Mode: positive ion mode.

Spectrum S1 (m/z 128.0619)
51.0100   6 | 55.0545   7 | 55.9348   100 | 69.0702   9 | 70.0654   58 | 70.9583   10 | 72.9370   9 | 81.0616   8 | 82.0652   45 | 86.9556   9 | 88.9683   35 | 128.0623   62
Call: Reads as inorganic or metal-containing ion. This scan alone may not settle the call. (p = 0.78). tR 3.0 min.

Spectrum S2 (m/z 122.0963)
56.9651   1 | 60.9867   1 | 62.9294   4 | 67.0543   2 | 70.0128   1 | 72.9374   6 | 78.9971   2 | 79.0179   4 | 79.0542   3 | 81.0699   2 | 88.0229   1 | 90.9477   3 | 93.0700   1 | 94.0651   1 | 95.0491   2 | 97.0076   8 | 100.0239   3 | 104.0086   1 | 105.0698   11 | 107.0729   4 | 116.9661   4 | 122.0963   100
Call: The ion is C8H12N+. This scan alone may not settle the call. tR 3.0 min.

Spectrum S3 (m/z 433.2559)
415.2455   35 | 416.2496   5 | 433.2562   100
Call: Ion formula probably C23H38NaO6+. (p = 0.88). tR 3.1 min.
Fragment ions: 415.2455 C23H36NaO5+ (H2O lost); 433.2562 C23H38NaO6+ precursor

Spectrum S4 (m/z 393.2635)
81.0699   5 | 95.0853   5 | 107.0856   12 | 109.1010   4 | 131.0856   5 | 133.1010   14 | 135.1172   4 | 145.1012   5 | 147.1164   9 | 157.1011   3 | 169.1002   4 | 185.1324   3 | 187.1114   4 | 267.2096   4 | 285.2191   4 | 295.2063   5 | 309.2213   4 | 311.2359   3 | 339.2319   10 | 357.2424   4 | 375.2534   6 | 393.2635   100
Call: Ion formula probably C23H37O5+. (p = 0.54). tR 3.1 min.
Fragment ions: 81.0699 C6H9+; 95.0853 C7H11+; 107.0856 C8H11+; 109.1010 C8H13+; 131.0856 C10H11+; 133.1010 C10H13+; 135.1172 C10H15+; 145.1012 C11H13+; 147.1164 C11H15+; 157.1011 C12H13+; 169.1002 C13H13+; 185.1324 C14H17+; 187.1114 C13H15O+; 267.2096 C20H27+; 295.2063 C21H27O+ (C2H10O4 lost); 309.2213 C22H29O+ (CH8O4 lost); 311.2359 C22H31O+ (CH6O4 lost); 339.2319 C23H31O2+ (3 H2O lost); 357.2424 C23H33O3+ (2 H2O lost); 375.2534 C23H35O4+ (H2O lost); 393.2635 C23H37O5+ precursor

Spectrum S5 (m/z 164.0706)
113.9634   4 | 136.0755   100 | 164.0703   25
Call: The ion is C9H10NO2+. This scan alone may not settle the call. (p = 0.92). tR 3.1 min.
Candidates for C9H11NO3 [M+H-H2O]+, with the chance of each: Tyrosine, NC(Cc1ccc(O)cc1)C(=O)O (25%); something else (75%)
Fragment ions: 136.0755 C8H10NO+ (CO lost); 164.0703 C9H10NO2+ precursor

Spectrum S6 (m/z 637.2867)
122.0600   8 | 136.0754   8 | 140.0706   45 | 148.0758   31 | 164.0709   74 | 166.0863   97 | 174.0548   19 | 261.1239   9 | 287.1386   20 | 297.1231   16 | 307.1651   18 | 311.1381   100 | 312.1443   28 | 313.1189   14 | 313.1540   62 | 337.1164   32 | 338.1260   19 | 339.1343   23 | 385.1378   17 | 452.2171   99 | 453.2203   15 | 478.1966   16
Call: Ion formula probably C33H41N4O9+. This scan alone may not settle the call. (p = 0.72). tR 3.1 min.
Fragment ions: 122.0600 C7H8NO+; 136.0754 C8H10NO+; 140.0706 C7H10NO2+; 148.0758 C9H10NO+; 164.0709 C9H10NO2+; 166.0863 C9H12NO2+; 174.0548 C10H8NO2+; 261.1239 C14H17N2O3+; 287.1386 C16H19N2O3+; 297.1231 C17H17N2O3+; 307.1651 C16H23N2O4+; 311.1381 C18H19N2O3+; 313.1189 C17H17N2O4+; 313.1540 C18H21N2O3+; 337.1164 C16H19NO7+•; 338.1260 C19H18N2O4+•; 339.1343 C19H19N2O4+; 385.1378 C20H21N2O6+; 452.2171 C25H30N3O5+; 478.1966 C26H28N3O6+

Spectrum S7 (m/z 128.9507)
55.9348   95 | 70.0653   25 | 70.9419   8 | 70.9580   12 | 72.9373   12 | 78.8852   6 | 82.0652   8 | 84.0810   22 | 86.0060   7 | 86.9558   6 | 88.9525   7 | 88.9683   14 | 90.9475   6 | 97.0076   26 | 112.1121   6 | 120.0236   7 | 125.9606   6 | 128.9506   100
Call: Reads as inorganic or metal-containing ion. (p = 0.80). tR 3.1 min.

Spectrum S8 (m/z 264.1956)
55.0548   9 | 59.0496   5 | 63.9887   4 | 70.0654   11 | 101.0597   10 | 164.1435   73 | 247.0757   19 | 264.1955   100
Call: Ion formula probably C16H26NO2+. (p = 0.74). tR 3.2 min.
Fragment ions: 55.0548 C4H7+; 59.0496 C3H7O+; 70.0654 C4H8N+; 101.0597 C5H9O2+; 164.1435 C11H18N+; 264.1955 C16H26NO2+ precursor

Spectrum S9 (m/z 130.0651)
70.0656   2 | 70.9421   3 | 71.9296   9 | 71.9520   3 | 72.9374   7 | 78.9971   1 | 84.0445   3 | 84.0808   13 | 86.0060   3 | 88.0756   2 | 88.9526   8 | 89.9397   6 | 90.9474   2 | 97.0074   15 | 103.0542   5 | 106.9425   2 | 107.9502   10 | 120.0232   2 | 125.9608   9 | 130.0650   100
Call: Ion formula probably C9H8N+. This scan alone may not settle the call. tR 3.2 min.

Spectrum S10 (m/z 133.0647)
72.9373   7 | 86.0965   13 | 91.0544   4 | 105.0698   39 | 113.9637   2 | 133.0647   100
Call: Mass differences fit CO to 105.0698, C2H2O to 91.0544. Small ions: 105.0698 C8H9+, 91.0544 C7H7+, 86.0965 C5H12N+. Possible markers: 86.0965 (leucine or isoleucine immonium). Formula: undetermined. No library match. tR 3.2 min.

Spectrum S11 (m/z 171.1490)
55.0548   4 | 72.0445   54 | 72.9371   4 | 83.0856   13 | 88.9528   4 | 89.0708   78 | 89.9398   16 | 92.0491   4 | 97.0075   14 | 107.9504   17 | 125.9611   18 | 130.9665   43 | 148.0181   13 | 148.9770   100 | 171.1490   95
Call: Ion formula probably C9H19N2O+. tR 3.2 min.

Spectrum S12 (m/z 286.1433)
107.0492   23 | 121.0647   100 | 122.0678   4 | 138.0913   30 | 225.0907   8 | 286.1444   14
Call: Likely 3-(4-hydroxyphenyl)-N-[2-(4-hydroxyphenyl)ethyl]propanamide, O=C(CCc1ccc(O)cc1)NCCc1ccc(O)cc1 (C17H19NO3, [M+H]+). (p = 0.72). tR 3.3 min.
Candidates for C17H19NO3 [M+H]+, with the chance of each: 3-(4-hydroxyphenyl)-N-[2-(4-hydroxyphenyl)ethyl]propanamide, O=C(CCc1ccc(O)cc1)NCCc1ccc(O)cc1 (72%); something else (28%)
Fragment ions: 107.0492 C7H7O+ hydroxybenzyl; 121.0647 C8H9O+ from *CCc1ccc(O)cc1; 138.0913 C8H12NO+ from *NCCc1ccc(O)cc1; 225.0907 C15H13O2+ (C2H7NO lost); 286.1444 C17H20NO3+ precursor

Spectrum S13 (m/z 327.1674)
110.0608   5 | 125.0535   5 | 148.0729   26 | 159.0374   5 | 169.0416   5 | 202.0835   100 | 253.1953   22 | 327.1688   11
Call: Ion formula probably C17H24N2NaO3+. (p = 0.69). tR 3.3 min.
Fragment ions: 110.0608 C6H8NO+; 148.0729 C7H11NNaO+; 202.0835 C10H13NNaO2+; 327.1688 C17H24N2NaO3+ precursor

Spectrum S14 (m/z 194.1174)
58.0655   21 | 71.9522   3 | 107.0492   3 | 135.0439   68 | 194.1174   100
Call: [M]+ of C11H16NO2; best candidate, uncertain: (4-carboxyphenyl)methyl-trimethylazanium, C[N+](C)(C)Cc1ccc(C(=O)O)cc1. (p = 0.58). tR 3.3 min.
Candidates for C11H16NO2 [M]+, with the chance of each: (4-carboxyphenyl)methyl-trimethylazanium, C[N+](C)(C)Cc1ccc(C(=O)O)cc1 (58%); (3-carboxyphenyl)methyl-trimethylazanium, C[N+](C)(C)Cc1cccc(C(=O)O)c1 (6%); something else (36%)
Fragment ions: 58.0655 C3H8N+; 107.0492 C7H7O+ (C4H9NO lost); 135.0439 C8H7O2+ (C3H9N lost); 194.1174 C11H16NO2+ precursor

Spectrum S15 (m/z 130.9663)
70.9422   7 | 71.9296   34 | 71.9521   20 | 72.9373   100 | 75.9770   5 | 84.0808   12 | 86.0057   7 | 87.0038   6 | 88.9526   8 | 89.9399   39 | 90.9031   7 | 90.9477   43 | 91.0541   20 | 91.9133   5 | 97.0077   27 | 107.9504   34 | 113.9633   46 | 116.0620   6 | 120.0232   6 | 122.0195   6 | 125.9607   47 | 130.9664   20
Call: Reads as inorganic or metal-containing ion. (p = 0.80). tR 3.3 min.

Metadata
Organism: Rattus norvegicus
Mass spectrometer: Q Exactive
Method: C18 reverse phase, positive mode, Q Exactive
Extract: 50% MeOH
Material: cecum
Setting: site MI
Project: CMI - SEED - Cecum Metabolomics
